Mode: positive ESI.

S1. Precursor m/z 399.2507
83.086, 2600 <C6H11+> / 98.985, 1987 <H4O4P+> / 101.097, 2644 <C6H13O+ from *CCOCCCC> / 125.000, 663 <C2H6O4P+> / 143.010, 1893 <C2H8O5P+> / 199.073, 9999 <C6H16O5P+> / 243.099, 319 / 296.295, 1778 / 299.162, 3335 <C12H28O6P+ from *OP(=O)(OCCOCCCC)OCCOCCCC> / 399.250, 521 <C18H40O7P+ (precursor)>
ID: [M+H]+ of C18H39O7P, probably Tri(butoxyethyl)phosphate, CCCCOCCOP(=O)(OCCOCCCC)OCCOCCCC. Likely class: Organic phosphoric acids and derivatives. (p = 0.90). Retention 10.4 min.
Possible structures for C18H39O7P [M+H]+ (probability): Tri(butoxyethyl)phosphate, CCCCOCCOP(=O)(OCCOCCCC)OCCOCCCC 90% | none of these 10%

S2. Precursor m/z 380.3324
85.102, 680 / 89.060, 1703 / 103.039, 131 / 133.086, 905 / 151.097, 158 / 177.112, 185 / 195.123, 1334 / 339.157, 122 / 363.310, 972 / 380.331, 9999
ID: Fragments with one fitting formula: 133.086 C6H13O3+, 103.039 C4H7O3+, 89.060 C4H9O2+, 85.102 C6H13+. Possible markers: 133.086 (polyethylene glycol unit), 89.060 (polyethylene glycol unit). No formula scored well. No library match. Retention 10.5 min.

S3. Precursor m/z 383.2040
89.060, 1033 <C4H9O2+> / 93.070, 312 <C7H9+> / 121.065, 1661 <C8H9O+> / 133.086, 474 <C6H13O3+> / 165.091, 937 <C10H13O2+> / 267.120, 487 <C12H20NaO5+ (C6H12O2 lost)> / 271.154, 1077 <C14H23O5+ (C4H9NaO2 lost)> / 281.136, 315 / 327.142, 950 <C14H24NaO7+ (C4H8 lost)> / 383.204, 9999 <C18H32NaO7+ (precursor)>
ID: [M+Na]+ of C18H32O7; a weak lead is Tributyl citrate, CCCCOC(=O)CC(O)(CC(=O)OCCCC)C(=O)OCCCC or something close to it. (p = 0.56). Retention 10.4 min.
Possible structures for C18H32O7 [M+Na]+ (probability): Tributyl citrate, CCCCOC(=O)CC(O)(CC(=O)OCCCC)C(=O)OCCCC 13% | none of these 87%

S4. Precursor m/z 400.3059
89.060, 4233 / 93.070, 814 <C7H9+> / 121.065, 6523 <C8H9O+> / 133.086, 2224 / 147.080, 611 <C10H11O+> / 165.091, 4116 <C10H13O2+> / 209.117, 1092 <C12H17O3+ (C10H25NO2 lost)> / 233.190, 646 / 271.154, 9999 / 383.279, 785
ID: The ion is C22H42NO5+. (p = 1.00). Retention 10.4 min.

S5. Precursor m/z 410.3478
83.086, 715 <C6H11+> / 85.102, 5136 <C6H13+> / 87.045, 650 <C4H7O2+> / 89.060, 9999 / 131.107, 834 <C7H15O2+> / 133.086, 1920 / 177.112, 615 / 229.216, 1421 / 392.332, 1340 / 393.321, 1604
ID: [M+NH4]+ of C21H44O6; a weak lead is 2-[2-[2-[2-(2-undecoxyethoxy)ethoxy]ethoxy]ethoxy]ethanol, CCCCCCCCCCCOCCOCCOCCOCCOCCO or something close to it. Likely class: Organooxygen compounds. (p = 0.50). Retention 10.5 min.

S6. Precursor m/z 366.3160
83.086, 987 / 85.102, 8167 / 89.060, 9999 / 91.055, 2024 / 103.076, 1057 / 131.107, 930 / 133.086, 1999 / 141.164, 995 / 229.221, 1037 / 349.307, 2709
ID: Tentative composition C26H40N+. A better scan would help confirm this. Retention 10.5 min.

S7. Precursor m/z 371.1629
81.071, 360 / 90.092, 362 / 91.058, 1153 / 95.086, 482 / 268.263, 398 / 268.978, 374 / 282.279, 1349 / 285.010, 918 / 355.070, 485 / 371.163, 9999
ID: Fragments with one fitting formula: 95.086 C7H11+, 90.092 C4H12NO+, 81.071 C6H9+. No formula scored well. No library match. Retention 10.4 min.

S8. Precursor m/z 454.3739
85.102, 2512 <C6H13+> / 87.045, 534 <C4H7O2+> / 89.060, 9999 <C4H9O2+> / 117.091, 658 <C6H13O2+> / 133.086, 5322 <C6H13O3+> / 154.123, 505 <C9H16NO+> / 177.112, 1468 <C8H17O4+> / 243.232, 651 <C15H31O2+> / 283.175, 1561 <C12H27O7+ (C11H25N lost)> / 437.347, 1555
ID: [M+NH4]+ of C23H48O7; a weak lead is CCCCCCCCCCCOCCOCCOCCOCCOCCOCCO or something close to it. (p = 0.66). Retention 10.5 min.
Possible structures for C23H48O7 [M+NH4]+ (probability): CCCCCCCCCCCOCCOCCOCCOCCOCCOCCO 66% | none of these 34%

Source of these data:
MS platform: Q Exactive
Sample metadata: run type: blank
Study: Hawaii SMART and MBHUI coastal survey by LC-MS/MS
